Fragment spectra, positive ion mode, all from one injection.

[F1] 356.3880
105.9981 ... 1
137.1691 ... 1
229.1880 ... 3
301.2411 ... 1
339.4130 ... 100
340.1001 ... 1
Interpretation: The ion is C23H50NO+. This scan alone may not settle the call. Some main peaks are unassigned, so the spectrum may be mixed. Retention time: 4403 s.

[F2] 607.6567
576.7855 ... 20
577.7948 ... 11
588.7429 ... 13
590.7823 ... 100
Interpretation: Reads as inorganic or metal-containing ion. Estimated probability 0.65. Retention time: 4405 s.

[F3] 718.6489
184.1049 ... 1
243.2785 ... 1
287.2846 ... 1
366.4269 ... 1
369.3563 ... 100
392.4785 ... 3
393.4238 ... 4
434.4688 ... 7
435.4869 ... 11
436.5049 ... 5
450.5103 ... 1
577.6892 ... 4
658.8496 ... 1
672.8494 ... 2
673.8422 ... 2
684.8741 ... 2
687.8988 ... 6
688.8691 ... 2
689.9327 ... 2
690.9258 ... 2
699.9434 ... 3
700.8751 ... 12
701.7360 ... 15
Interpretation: Tentative composition C49H84NO2+. Some main peaks are unassigned, so the spectrum may be mixed. Retention time: 4411 s.

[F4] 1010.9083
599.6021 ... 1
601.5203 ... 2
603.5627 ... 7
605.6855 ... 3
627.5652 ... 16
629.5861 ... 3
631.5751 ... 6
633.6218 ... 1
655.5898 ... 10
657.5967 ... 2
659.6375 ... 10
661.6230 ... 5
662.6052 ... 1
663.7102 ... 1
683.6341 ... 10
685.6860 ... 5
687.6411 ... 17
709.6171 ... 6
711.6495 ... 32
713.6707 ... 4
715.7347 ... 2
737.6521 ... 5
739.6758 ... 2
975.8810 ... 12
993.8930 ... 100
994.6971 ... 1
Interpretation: Tentative composition C65H120NO6+. Retention time: 4413 s.

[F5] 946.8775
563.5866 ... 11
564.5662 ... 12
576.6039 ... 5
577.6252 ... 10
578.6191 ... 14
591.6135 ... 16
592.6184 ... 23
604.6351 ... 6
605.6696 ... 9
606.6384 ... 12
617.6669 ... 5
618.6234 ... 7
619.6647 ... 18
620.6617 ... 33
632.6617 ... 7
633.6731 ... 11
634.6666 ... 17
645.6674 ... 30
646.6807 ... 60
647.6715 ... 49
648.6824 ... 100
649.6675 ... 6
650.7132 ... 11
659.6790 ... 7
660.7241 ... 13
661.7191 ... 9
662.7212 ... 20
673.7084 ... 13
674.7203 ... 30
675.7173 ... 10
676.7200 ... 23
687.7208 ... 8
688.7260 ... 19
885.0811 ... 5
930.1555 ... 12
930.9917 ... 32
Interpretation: Tentative composition C60H116NO6+. Retention time: 4422 s.

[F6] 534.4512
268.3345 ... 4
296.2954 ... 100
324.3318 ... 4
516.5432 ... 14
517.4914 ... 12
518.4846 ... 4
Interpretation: Tentative composition C33H60NO4+. Estimated probability 0.74. Retention time: 4444 s.
Peaks: 296.2954 C19H38NO+

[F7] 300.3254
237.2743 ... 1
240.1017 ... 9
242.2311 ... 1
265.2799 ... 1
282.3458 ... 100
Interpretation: Tentative composition C19H42NO+. Retention time: 4457 s.

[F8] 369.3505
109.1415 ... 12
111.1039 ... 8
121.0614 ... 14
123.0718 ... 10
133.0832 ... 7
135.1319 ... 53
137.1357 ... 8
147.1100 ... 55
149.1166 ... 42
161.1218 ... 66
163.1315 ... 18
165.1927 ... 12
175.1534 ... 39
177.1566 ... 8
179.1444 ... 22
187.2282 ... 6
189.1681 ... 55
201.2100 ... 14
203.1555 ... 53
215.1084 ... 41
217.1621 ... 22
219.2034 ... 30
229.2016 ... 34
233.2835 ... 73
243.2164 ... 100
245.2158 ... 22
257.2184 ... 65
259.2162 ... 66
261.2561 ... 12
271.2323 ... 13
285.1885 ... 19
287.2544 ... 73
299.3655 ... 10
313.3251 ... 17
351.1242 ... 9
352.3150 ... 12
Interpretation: The ion is C27H45+. This scan alone may not settle the call. Some main peaks are unassigned, so the spectrum may be mixed. Retention time: 4476 s.

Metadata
Organism or sample type: Homo sapiens
Instrument: LTQ Orbitrap Velos
Preparation in this study: MPLEx chloroform/methanol extraction, lipid (organic) phase analysed by LC-MS/MS on LTQ Orbitrap Velos, HSS T3 column, positive mode.
Study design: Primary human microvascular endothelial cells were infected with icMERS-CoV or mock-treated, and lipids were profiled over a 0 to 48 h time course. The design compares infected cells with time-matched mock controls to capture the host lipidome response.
This injection: treatment: icMERS-CoV infection; material: primary human microvascular endothelial cells; method: lipidomics, positive mode, HSS T3 column, LTQ Orbitrap Velos; extract: MPLEx chloroform phase (lipids); time: 24 h
Project: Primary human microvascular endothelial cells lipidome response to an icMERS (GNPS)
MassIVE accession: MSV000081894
